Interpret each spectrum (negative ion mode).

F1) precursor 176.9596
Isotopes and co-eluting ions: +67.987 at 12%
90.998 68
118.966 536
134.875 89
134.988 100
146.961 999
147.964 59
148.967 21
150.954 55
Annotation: Reads as inorganic or metal-containing ion. Retention time: 0.8 min. Collision energy 40.

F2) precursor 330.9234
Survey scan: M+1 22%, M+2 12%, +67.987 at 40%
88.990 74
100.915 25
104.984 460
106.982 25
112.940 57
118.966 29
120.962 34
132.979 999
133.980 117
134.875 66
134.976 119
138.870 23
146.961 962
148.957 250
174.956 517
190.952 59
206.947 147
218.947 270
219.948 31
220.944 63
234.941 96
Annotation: Reads as inorganic or metal-containing ion. Retention time: 0.8 min. Collision energy 40.

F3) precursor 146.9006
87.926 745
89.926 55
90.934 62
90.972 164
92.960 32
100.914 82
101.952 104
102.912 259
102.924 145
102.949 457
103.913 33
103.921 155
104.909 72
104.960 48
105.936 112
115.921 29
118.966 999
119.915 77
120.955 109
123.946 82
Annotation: Reads as inorganic or metal-containing ion. The spectrum may be mixed. Retention time: 0.8 min. Collision energy 40.

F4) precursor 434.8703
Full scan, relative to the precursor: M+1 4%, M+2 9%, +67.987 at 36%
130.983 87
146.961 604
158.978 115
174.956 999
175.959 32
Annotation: Reads as inorganic or metal-containing ion. Retention time: 0.7 min. Collision energy 40.

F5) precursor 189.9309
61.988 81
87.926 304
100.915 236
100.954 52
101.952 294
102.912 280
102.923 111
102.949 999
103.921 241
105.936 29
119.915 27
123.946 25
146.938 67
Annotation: Reads as inorganic or metal-containing ion. Retention time: 0.7 min. Collision energy 40.

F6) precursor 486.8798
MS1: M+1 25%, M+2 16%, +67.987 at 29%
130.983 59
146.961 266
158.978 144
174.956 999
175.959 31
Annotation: Reads as inorganic or metal-containing ion. Retention time: 0.8 min. Collision energy 40.

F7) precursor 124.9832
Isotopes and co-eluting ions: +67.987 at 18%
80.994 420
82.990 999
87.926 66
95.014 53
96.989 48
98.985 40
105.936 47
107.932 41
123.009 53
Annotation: Mass differences fit CO2 to 80.994. No formula scored well. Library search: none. Retention time: 0.6 min. Collision energy 40.

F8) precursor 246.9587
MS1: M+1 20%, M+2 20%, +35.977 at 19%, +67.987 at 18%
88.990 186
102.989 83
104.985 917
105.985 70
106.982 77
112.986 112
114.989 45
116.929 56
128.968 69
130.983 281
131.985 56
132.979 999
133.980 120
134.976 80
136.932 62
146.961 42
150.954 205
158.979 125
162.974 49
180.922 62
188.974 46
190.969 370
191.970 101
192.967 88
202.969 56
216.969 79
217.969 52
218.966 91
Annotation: Reads as inorganic or metal-containing ion. Retention time: 0.7 min. Collision energy 40.

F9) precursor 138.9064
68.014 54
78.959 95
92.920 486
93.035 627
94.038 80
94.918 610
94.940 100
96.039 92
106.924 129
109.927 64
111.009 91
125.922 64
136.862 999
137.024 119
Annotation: Reads as inorganic or metal-containing ion. The spectrum may be mixed. Retention time: 0.6 min. Collision energy 40.

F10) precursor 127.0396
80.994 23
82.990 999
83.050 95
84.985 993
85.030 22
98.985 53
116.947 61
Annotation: Tentative composition C6H7O3-. Some main peaks are unassigned, so the spectrum may be mixed. The spectrum may be mixed. Retention time: 0.5 min. Collision energy 40.

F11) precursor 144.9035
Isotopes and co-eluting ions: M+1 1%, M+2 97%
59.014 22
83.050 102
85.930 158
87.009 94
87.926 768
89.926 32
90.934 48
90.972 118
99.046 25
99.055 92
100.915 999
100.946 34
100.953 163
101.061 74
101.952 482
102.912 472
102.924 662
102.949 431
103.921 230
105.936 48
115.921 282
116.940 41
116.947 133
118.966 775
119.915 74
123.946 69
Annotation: Reads as inorganic or metal-containing ion. Retention time: 0.7 min. Collision energy 40.

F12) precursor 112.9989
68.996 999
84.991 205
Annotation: Tentative composition C3HN2O3-. This spectrum alone may not be enough to confirm it. Some main peaks are unassigned, so the spectrum may be mixed. The spectrum may be mixed. Retention time: 0.6 min. Collision energy 40.

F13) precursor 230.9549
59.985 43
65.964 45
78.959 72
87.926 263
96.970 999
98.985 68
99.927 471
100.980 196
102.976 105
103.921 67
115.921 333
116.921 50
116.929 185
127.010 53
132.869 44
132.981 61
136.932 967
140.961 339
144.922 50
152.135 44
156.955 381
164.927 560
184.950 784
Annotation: Reads as inorganic or metal-containing ion. Retention time: 0.6 min. Collision energy 40.

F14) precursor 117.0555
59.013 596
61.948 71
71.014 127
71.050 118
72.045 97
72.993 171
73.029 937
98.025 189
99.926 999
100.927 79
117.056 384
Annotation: The ion is C5H9O3-. The spectrum may be mixed. Retention time: 0.6 min. Collision energy 40.
Fragment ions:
  59.013: C2H3O2- (loss of C3H6O)
  71.014: C3H3O2- (loss of C2H6O)
  71.050: C4H7O- (loss of CH2O2)
  72.993: C2HO3- (loss of C3H8)
  73.029: C3H5O2- (loss of C2H4O)
  117.056: C5H9O3- precursor

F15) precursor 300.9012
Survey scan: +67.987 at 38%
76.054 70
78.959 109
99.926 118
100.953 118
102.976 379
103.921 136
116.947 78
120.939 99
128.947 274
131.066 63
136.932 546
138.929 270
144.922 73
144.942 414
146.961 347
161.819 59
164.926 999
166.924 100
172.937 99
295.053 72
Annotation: Reads as inorganic or metal-containing ion. Retention time: 0.6 min. Collision energy 40.

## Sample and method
Species: Caenorhabditis elegans
Preparation in this study: Pooled samples resuspended in 120 uL water; HSS T3 UPLC, water/acetonitrile with 0.1% formic acid gradient; Q Exactive Orbitrap, positive and negative, 70-1000 m/z, data-dependent MS/MS.
This injection: treatment: heat shock; method: negative mode; fraction: 4.5-5 min; fractionation: fraction 4.5-5 min
Data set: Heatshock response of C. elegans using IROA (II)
